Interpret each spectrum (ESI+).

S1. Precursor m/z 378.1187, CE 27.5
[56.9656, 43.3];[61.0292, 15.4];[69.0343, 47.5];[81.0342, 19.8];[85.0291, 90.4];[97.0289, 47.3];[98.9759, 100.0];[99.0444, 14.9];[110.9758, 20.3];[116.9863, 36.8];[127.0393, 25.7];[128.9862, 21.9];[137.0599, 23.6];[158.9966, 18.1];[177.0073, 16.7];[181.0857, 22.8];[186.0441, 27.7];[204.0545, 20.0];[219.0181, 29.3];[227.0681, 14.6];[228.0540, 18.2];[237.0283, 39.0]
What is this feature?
Best ion formula, uncertain: C18H20NO8+.

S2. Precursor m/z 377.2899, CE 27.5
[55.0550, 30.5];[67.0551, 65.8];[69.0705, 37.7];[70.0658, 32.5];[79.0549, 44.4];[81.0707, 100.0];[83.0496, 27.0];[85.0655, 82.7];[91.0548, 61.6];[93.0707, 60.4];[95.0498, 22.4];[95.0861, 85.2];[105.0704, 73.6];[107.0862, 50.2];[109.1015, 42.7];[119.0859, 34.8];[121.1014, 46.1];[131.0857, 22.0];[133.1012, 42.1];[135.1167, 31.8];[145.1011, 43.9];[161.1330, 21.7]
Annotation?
Small ions: 161.1330 C12H17+, 145.1011 C11H13+, 135.1167 C10H15+, 133.1012 C10H13+, 131.0857 C10H11+, 121.1014 C9H13+, 119.0859 C9H11+, 109.1015 C8H13+, 105.0704 C8H9+, 83.0496 C5H7O+.

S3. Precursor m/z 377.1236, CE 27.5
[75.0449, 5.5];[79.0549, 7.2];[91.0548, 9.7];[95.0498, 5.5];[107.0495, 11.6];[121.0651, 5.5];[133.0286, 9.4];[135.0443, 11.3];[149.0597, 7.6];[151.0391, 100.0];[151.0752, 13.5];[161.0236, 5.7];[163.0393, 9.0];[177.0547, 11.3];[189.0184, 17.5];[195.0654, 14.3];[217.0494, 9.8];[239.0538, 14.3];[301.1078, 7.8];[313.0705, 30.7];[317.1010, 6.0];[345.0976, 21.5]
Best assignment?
Ion C19H21O8+, likely [M+H]+ of C19H20O8; structure open.
Peak assignments: 75.0449: C3H7O2+; 79.0549: C6H7+; 91.0548: C7H7+; 95.0498: C6H7O+; 107.0495: C7H7O+; 121.0651: C8H9O+; 133.0286: C8H5O2+; 135.0443: C8H7O2+; 149.0597: C9H9O2+; 151.0391: C8H7O3+; 151.0752: C9H11O2+; 161.0236: C9H5O3+; 163.0393: C9H7O3+; 177.0547: C10H9O3+; 195.0654: C10H11O4+; 217.0494: C12H9O4+; 301.1078: C17H17O5+; 313.0705: C17H13O6+; 345.0976: C18H17O7+

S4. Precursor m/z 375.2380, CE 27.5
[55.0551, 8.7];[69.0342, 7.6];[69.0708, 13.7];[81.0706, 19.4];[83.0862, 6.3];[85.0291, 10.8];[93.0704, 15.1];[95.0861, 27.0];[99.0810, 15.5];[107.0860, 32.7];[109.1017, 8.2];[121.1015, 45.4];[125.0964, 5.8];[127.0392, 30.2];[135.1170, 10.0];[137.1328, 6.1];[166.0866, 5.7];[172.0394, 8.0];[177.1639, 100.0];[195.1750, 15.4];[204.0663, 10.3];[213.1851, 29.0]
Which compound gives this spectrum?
Tentatively Tsangane L 3-glucoside, CC1=C(CCC(C)O)C(C)(C)CC(OC2OC(CO)C(O)C(O)C2O)C1 or a related isomer (C19H34O7, [M+H]+). Likely class: Prenol lipids.
Ranked candidates for C19H34O7 [M+H]+: Tsangane L 3-glucoside, CC1=C(CCC(C)O)C(C)(C)CC(OC2OC(CO)C(O)C(O)C2O)C1 (0.32); CC1=C(CCC(C)OC2OC(CO)C(O)C(O)C2O)C(C)(C)CC(O)C1 (0.12); not listed (0.56)
Peak assignments: 55.0551: C4H7+; 69.0342: C4H5O+; 69.0708: C5H9+; 81.0706: C6H9+; 83.0862: C6H11+; 85.0291: C4H5O2+; 93.0704: C7H9+; 95.0861: C7H11+; 99.0810: C6H11O+; 107.0860: C8H11+; 109.1017: C8H13+; 121.1015: C9H13+; 125.0964: C8H13O+; 127.0392: C6H7O3+; 135.1170: C10H15+; 137.1328: C10H17+; 177.1639: C13H21+; 195.1750: C13H23O+; 213.1851: C13H25O2+

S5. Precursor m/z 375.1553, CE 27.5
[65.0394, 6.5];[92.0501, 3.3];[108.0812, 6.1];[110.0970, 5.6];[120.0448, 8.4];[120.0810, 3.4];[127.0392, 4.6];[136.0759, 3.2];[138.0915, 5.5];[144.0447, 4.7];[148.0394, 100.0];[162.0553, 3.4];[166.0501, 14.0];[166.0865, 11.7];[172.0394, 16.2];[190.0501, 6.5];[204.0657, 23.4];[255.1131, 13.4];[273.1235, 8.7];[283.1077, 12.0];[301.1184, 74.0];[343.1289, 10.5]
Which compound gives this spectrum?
Ion C19H23N2O6+, likely [M+H]+ of C19H22N2O6; structure open.
Peak assignments: 65.0394: C5H5+; 108.0812: C7H10N+; 110.0970: C7H12N+; 120.0448: C7H6NO+; 127.0392: C6H7O3+; 138.0915: C8H12NO+; 144.0447: C9H6NO+; 148.0394: C8H6NO2+; 166.0501: C8H8NO3+; 166.0865: C9H12NO2+; 172.0394: C10H6NO2+; 190.0501: C10H8NO3+; 204.0657: C11H10NO3+; 255.1131: C15H15N2O2+; 273.1235: C15H17N2O3+; 283.1077: C16H15N2O3+; 301.1184: C16H17N2O4+; 343.1289: C18H19N2O5+

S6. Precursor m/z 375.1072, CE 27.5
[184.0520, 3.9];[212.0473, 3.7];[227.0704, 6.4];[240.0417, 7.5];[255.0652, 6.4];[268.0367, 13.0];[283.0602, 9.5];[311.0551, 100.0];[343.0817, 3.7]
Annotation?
Ion C19H19O8+, likely [M+H]+ of C19H18O8; structure open.
Peak assignments: 227.0704: C14H11O3+; 255.0652: C15H11O4+; 268.0367: C15H8O5+•; 283.0602: C16H11O5+; 311.0551: C17H11O6+

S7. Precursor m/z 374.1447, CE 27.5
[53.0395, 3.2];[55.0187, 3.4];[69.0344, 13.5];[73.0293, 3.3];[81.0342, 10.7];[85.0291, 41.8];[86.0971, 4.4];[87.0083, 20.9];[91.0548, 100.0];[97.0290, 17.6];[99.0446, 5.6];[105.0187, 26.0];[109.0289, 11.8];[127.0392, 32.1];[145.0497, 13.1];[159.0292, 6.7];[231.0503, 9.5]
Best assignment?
Tentatively O=C(O)CC(=O)OCC1OC(OCc2ccccc2)C(O)C(O)C1O or a related isomer (C16H20O9, [M+NH4]+). Likely class: Organooxygen compounds.
Ranked candidates for C16H20O9 [M+NH4]+: O=C(O)CC(=O)OCC1OC(OCc2ccccc2)C(O)C(O)C1O (0.56); not listed (0.44)
Peak assignments: 69.0344: C4H5O+; 81.0342: C5H5O+; 85.0291: C4H5O2+; 87.0083: C3H3O3+; 91.0548: C7H7+; 97.0290: C5H5O2+; 99.0446: C5H7O2+; 105.0187: C3H5O4+; 109.0289: C6H5O2+; 127.0392: C6H7O3+; 145.0497: C6H9O4+; 159.0292: C6H7O5+; 231.0503: C9H11O7+

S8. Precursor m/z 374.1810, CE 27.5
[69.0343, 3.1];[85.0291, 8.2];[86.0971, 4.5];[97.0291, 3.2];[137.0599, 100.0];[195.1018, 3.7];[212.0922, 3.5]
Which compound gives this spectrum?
Tentatively Zingerone I(2)-glucopyranoside, COc1cc(CCC(C)=O)ccc1OC1OC(CO)C(O)C(O)C1O or a related isomer (C17H24O8, [M+NH4]+).
Ranked candidates for C17H24O8 [M+NH4]+: Zingerone I(2)-glucopyranoside, COc1cc(CCC(C)=O)ccc1OC1OC(CO)C(O)C(O)C1O (0.67); not listed (0.33)
Peak assignments: 85.0291: C4H5O2+; 137.0599: C8H9O2+

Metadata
Species named by the depositors: Amorpha fruticosa
Mass spectrometer: Q Exactive
Project: Reference metabolome of Amorpha fruticosa, several tissues, redundant spectra removed
